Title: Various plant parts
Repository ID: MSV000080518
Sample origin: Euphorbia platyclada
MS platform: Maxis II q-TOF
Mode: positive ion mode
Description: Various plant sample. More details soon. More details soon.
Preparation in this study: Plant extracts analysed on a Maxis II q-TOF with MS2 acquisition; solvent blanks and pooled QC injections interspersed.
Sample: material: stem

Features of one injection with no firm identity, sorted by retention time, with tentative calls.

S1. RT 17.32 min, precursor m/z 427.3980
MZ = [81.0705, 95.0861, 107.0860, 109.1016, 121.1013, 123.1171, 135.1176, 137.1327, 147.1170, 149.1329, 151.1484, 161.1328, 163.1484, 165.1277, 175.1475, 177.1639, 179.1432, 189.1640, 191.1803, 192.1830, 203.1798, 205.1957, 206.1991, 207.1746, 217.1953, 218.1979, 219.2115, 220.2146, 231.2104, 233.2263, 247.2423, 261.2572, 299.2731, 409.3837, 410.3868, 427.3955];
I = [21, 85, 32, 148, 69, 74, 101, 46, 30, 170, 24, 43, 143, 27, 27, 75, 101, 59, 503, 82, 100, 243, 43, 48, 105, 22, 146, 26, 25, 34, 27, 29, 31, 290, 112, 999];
Formula candidates: C30H51O+, score 0.75. Assuming C30H51O+: peaks explained: 409.3837 C30H49+, 299.2731 C22H35+, 261.2572 C19H33+, 247.2423 C18H31+, 233.2263 C17H29+, 231.2104 C17H27+, 219.2115 C16H27+, 217.1953 C16H25+, 207.1746 C14H23O+, 205.1957 C15H25+, 189.1640 C14H21+, 179.1432 C12H19O+, 177.1639 C13H21+, 175.1475 C13H19+, 165.1277 C11H17O+, 161.1328 C12H17+, 151.1484 C11H19+, 147.1170 C11H15+, 137.1327 C10H17+, 109.1016 C8H13+, 107.0860 C8H11+, 95.0861 C7H11+, 81.0705 C6H9+.

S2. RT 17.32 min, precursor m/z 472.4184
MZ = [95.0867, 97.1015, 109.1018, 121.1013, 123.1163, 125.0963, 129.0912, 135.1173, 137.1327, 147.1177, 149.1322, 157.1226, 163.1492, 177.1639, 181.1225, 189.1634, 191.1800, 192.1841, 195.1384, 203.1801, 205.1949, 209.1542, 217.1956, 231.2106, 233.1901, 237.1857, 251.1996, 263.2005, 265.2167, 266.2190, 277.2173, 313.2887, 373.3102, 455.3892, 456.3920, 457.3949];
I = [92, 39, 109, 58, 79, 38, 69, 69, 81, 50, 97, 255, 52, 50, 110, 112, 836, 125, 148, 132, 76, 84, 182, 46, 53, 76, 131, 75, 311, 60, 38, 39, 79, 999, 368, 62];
Ion formula probably C31H54NO2+. Estimated probability 0.52.
Peaks: 95.0867: C7H11+ | 109.1018: C8H13+ | 129.0912: C7H13O2+ | 137.1327: C10H17+ | 147.1177: C11H15+ | 157.1226: C9H17O2+ | 177.1639: C13H21+ | 181.1225: C11H17O2+ | 189.1634: C14H21+ | 195.1384: C12H19O2+ | 205.1949: C15H25+ | 209.1542: C13H21O2+ | 217.1956: C16H25+ | 231.2106: C17H27+ | 233.1901: C16H25O+ | 237.1857: C15H25O2+ | 251.1996: C16H27O2+ | 263.2005: C17H27O2+ | 265.2167: C17H29O2+ | 373.3102: C25H41O2+ (C6H13N lost) | 455.3892: C31H51O2+ (NH3 lost)

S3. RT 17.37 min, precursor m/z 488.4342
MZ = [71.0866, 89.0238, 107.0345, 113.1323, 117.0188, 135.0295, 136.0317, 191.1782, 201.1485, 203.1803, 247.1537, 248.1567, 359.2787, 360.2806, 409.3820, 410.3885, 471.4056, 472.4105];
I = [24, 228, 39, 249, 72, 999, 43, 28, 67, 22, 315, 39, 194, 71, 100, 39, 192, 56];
Ion C28H58NO5+, likely [M+NH4]+ of C28H54O5; structure open. This scan alone may not settle the call. Estimated probability 0.92.
Peaks: 89.0238: C3H5O3+ | 113.1323: C8H17+ | 117.0188: C4H5O4+ | 135.0295: C4H7O5+ | 201.1485: C11H21O3+ | 247.1537: C12H23O5+ | 359.2787: C20H39O5+ | 471.4056: C28H55O5+ (NH3 lost)

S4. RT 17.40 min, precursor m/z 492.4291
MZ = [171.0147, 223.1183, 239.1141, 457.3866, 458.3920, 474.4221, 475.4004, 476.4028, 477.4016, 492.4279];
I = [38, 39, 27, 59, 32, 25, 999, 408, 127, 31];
Losses from the precursor: NH3 to 475.4004. Formula candidates: C27H58NO6+, score 0.56. Assuming C27H58NO6+: peaks explained: 475.4004 C27H55O6+, 457.3866 C27H53O5+.

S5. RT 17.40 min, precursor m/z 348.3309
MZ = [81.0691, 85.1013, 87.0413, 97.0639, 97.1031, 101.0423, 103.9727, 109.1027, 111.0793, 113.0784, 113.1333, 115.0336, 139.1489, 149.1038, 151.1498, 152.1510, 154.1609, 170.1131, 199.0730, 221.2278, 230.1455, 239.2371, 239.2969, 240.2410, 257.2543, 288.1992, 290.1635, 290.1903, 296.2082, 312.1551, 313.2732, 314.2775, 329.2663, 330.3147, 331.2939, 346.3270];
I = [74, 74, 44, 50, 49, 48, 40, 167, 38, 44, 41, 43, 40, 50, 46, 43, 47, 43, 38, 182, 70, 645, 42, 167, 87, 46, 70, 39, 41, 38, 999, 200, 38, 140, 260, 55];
Small ions: 109.1027 C8H13+, 85.1013 C6H13+.

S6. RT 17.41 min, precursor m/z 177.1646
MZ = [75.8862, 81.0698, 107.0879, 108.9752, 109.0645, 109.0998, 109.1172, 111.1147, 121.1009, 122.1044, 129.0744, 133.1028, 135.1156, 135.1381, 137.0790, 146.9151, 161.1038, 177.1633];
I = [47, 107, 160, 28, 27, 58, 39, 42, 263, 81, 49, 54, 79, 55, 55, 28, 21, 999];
Ion formula probably C13H21+.

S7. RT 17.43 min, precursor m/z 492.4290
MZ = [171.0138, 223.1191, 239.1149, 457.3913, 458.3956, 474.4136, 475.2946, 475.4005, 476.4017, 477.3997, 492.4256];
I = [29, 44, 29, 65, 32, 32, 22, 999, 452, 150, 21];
Losses from the precursor: NH3 to 475.4005. Formula candidates: C27H58NO6+, score 0.30.

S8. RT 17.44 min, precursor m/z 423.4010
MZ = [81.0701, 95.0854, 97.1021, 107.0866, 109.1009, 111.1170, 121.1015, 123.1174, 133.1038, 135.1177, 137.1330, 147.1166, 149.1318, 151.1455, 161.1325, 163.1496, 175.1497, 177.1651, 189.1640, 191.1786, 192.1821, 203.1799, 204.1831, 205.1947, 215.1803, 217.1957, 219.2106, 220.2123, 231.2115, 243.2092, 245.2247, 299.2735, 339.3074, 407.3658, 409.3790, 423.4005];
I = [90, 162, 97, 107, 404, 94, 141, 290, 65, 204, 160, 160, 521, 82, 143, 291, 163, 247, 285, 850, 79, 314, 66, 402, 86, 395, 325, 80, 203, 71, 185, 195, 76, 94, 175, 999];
Ion formula probably C31H51+. This scan alone may not settle the call. Estimated probability 0.79.
Peaks: 81.0701: C6H9+ | 95.0854: C7H11+ | 97.1021: C7H13+ | 107.0866: C8H11+ | 109.1009: C8H13+ | 111.1170: C8H15+ | 137.1330: C10H17+ | 147.1166: C11H15+ | 161.1325: C12H17+ | 175.1497: C13H19+ | 177.1651: C13H21+ | 189.1640: C14H21+ | 205.1947: C15H25+ | 215.1803: C16H23+ | 217.1957: C16H25+ | 219.2106: C16H27+ | 231.2115: C17H27+ | 243.2092: C18H27+ | 245.2247: C18H29+ | 299.2735: C22H35+ | 339.3074: C25H39+ (C6H12 lost) | 407.3658: C30H47+ (CH4 lost) | 409.3790: C30H49+ (CH2 lost) | 423.4005: precursor

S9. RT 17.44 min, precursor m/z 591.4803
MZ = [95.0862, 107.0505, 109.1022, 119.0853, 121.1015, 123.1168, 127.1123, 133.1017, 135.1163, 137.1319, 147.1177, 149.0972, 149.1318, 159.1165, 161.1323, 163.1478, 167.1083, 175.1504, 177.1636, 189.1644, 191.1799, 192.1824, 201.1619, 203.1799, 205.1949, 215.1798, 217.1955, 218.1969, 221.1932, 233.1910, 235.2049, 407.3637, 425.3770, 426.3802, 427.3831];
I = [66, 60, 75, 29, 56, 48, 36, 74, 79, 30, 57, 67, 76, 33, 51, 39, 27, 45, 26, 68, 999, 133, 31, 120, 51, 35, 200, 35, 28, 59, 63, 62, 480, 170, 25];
Small ions: 109.1022 C8H13+, 95.0862 C7H11+.

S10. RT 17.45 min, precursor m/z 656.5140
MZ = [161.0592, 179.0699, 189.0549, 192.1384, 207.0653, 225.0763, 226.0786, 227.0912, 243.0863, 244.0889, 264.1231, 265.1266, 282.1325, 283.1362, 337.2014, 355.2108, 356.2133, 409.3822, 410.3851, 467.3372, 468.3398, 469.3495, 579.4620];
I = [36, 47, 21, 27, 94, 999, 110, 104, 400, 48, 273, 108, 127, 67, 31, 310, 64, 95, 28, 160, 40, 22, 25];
Ion formula probably C37H70NO8+. Class: Carboxylic acids and derivatives. Estimated probability 0.82.
Peaks: 179.0699: C10H11O3+ | 207.0653: C11H11O4+ | 225.0763: C11H13O5+ | 227.0912: C11H15O5+ | 243.0863: C11H15O6+ | 264.1231: C14H18NO4+ | 282.1325: C14H20NO5+ | 355.2108: C19H31O6+ | 467.3372: C27H47O6+

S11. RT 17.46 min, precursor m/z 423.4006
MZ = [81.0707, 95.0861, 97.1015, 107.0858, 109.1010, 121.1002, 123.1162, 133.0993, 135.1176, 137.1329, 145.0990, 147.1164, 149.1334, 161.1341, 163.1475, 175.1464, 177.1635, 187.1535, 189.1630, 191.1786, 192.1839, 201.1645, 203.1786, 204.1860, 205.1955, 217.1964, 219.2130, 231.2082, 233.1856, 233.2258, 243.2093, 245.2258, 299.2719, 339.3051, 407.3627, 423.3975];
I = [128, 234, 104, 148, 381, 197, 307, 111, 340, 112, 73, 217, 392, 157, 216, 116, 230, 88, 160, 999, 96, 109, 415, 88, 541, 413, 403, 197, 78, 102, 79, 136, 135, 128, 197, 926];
Ion formula probably C31H51+. Estimated probability 0.80.
Peaks: 81.0707: C6H9+ | 95.0861: C7H11+ | 97.1015: C7H13+ | 107.0858: C8H11+ | 109.1010: C8H13+ | 133.0993: C10H13+ | 137.1329: C10H17+ | 147.1164: C11H15+ | 161.1341: C12H17+ | 175.1464: C13H19+ | 177.1635: C13H21+ | 189.1630: C14H21+ | 201.1645: C15H21+ | 205.1955: C15H25+ | 217.1964: C16H25+ | 219.2130: C16H27+ | 231.2082: C17H27+ | 233.2258: C17H29+ | 243.2093: C18H27+ | 245.2258: C18H29+ | 299.2719: C22H35+ | 339.3051: C25H39+ (C6H12 lost) | 407.3627: C30H47+ (CH4 lost) | 423.3975: precursor

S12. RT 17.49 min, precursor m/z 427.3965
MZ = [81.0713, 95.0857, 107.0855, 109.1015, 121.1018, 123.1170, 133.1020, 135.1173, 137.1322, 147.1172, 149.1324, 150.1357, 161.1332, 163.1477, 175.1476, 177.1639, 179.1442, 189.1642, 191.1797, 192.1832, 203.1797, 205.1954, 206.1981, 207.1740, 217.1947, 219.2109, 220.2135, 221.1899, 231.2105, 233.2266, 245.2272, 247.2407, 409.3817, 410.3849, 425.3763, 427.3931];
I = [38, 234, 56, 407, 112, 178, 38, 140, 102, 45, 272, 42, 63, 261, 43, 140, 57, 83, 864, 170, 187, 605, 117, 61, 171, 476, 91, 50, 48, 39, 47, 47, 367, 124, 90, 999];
Ion C30H51O+, likely [M+H]+ of C30H50O; structure open. This scan alone may not settle the call. Estimated probability 0.83.
Peaks: 81.0713: C6H9+ | 95.0857: C7H11+ | 107.0855: C8H11+ | 109.1015: C8H13+ | 133.1020: C10H13+ | 137.1322: C10H17+ | 147.1172: C11H15+ | 161.1332: C12H17+ | 175.1476: C13H19+ | 177.1639: C13H21+ | 179.1442: C12H19O+ | 189.1642: C14H21+ | 205.1954: C15H25+ | 207.1740: C14H23O+ | 217.1947: C16H25+ | 219.2109: C16H27+ | 221.1899: C15H25O+ | 231.2105: C17H27+ | 233.2266: C17H29+ | 245.2272: C18H29+ | 247.2407: C18H31+ | 409.3817: C30H49+ (H2O lost) | 427.3931: precursor

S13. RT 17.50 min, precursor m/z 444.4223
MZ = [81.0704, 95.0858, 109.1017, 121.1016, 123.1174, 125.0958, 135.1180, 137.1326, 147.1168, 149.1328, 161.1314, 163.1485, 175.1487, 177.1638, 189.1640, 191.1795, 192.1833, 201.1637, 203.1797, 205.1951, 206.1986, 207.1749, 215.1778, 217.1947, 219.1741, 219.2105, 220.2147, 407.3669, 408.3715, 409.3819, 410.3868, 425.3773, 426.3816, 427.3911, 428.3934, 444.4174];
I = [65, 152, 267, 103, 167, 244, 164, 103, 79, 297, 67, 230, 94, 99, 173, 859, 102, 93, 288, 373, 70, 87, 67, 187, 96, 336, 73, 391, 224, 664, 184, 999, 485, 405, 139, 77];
Ion C30H54NO+, likely [M+NH4]+ of C30H50O; structure open. Estimated probability 0.72.
Structure candidates for C30H50O [M+NH4]+, most likely first: beta-amyrin, CC1(C)CCC2(C)CCC3(C)C(=CCC4C5(C)CCC(O)C(C)(C)C5CCC43C)C2C1, p=21% | CC(C)C1=C2CCC3(C)C(CCC4C5(C)CCC(O)C(C)(C)C5CCC43C)C2(C)CC1, p=4% | none of these, p=75%
Peaks: 81.0704: C6H9+ | 95.0858: C7H11+ | 109.1017: C8H13+ | 125.0958: C8H13O+ | 137.1326: C10H17+ | 147.1168: C11H15+ | 161.1314: C12H17+ | 175.1487: C13H19+ | 177.1638: C13H21+ | 189.1640: C14H21+ | 201.1637: C15H21+ | 205.1951: C15H25+ | 207.1749: C14H23O+ | 215.1778: C16H23+ | 217.1947: C16H25+ | 219.1741: C15H23O+ | 219.2105: C16H27+ | 409.3819: C30H49+ (H2O + NH3 lost) | 427.3911: C30H51O+ (NH3 lost) | 444.4174: precursor

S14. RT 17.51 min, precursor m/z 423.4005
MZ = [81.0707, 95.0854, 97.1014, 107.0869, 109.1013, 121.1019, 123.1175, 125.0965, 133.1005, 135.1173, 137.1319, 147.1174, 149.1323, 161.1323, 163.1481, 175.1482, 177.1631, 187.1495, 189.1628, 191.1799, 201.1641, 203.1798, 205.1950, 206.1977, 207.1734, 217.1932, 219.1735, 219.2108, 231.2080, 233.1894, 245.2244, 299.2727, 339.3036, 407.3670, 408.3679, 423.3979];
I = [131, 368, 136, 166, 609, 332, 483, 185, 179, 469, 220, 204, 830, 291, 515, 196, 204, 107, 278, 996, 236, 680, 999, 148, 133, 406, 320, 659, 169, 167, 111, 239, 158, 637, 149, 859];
Ion formula probably C31H51+. This scan alone may not settle the call. Estimated probability 0.80.
Peaks: 81.0707: C6H9+ | 95.0854: C7H11+ | 97.1014: C7H13+ | 107.0869: C8H11+ | 109.1013: C8H13+ | 133.1005: C10H13+ | 137.1319: C10H17+ | 147.1174: C11H15+ | 161.1323: C12H17+ | 175.1482: C13H19+ | 177.1631: C13H21+ | 187.1495: C14H19+ | 189.1628: C14H21+ | 201.1641: C15H21+ | 205.1950: C15H25+ | 217.1932: C16H25+ | 219.2108: C16H27+ | 231.2080: C17H27+ | 245.2244: C18H29+ | 299.2727: C22H35+ | 339.3036: C25H39+ (C6H12 lost) | 407.3670: C30H47+ (CH4 lost) | 423.3979: precursor

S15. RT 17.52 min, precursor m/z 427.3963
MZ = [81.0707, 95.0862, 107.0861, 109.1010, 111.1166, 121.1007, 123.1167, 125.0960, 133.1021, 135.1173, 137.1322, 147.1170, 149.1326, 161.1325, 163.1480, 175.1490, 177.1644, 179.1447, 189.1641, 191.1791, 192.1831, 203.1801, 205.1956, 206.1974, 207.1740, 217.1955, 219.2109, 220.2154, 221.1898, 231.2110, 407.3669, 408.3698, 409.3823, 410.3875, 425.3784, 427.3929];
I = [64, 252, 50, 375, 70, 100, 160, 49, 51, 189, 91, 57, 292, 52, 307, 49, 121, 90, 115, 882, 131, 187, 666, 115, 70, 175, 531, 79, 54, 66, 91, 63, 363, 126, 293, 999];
Composition C30H51O+; not identified further. This scan alone may not settle the call. Estimated probability 0.97.
Peaks: 81.0707: C6H9+ | 95.0862: C7H11+ | 107.0861: C8H11+ | 109.1010: C8H13+ | 111.1166: C8H15+ | 125.0960: C8H13O+ | 133.1021: C10H13+ | 137.1322: C10H17+ | 147.1170: C11H15+ | 161.1325: C12H17+ | 175.1490: C13H19+ | 177.1644: C13H21+ | 179.1447: C12H19O+ | 189.1641: C14H21+ | 205.1956: C15H25+ | 207.1740: C14H23O+ | 217.1955: C16H25+ | 219.2109: C16H27+ | 221.1898: C15H25O+ | 231.2110: C17H27+ | 409.3823: C30H49+ (H2O lost) | 427.3929: precursor

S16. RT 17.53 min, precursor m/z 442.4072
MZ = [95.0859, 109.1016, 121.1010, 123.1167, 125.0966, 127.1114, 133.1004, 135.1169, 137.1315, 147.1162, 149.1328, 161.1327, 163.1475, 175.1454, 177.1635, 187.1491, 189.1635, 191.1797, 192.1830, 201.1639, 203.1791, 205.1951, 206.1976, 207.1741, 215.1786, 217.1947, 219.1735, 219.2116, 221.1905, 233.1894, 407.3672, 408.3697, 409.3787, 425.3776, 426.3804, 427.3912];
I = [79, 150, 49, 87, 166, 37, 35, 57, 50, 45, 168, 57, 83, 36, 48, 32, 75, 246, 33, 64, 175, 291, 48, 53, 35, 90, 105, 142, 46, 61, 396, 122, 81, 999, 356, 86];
Ion C30H52NO+, likely [M+NH4]+ of C30H48O; structure open. This scan alone may not settle the call. Estimated probability 0.89.
Peaks: 95.0859: C7H11+ | 109.1016: C8H13+ | 125.0966: C8H13O+ | 137.1315: C10H17+ | 147.1162: C11H15+ | 161.1327: C12H17+ | 177.1635: C13H21+ | 189.1635: C14H21+ | 201.1639: C15H21+ | 205.1951: C15H25+ | 207.1741: C14H23O+ | 217.1947: C16H25+ | 219.1735: C15H23O+ | 219.2116: C16H27+ | 221.1905: C15H25O+ | 233.1894: C16H25O+ | 407.3672: C30H47+ (H2O + NH3 lost) | 425.3776: C30H49O+ (NH3 lost)
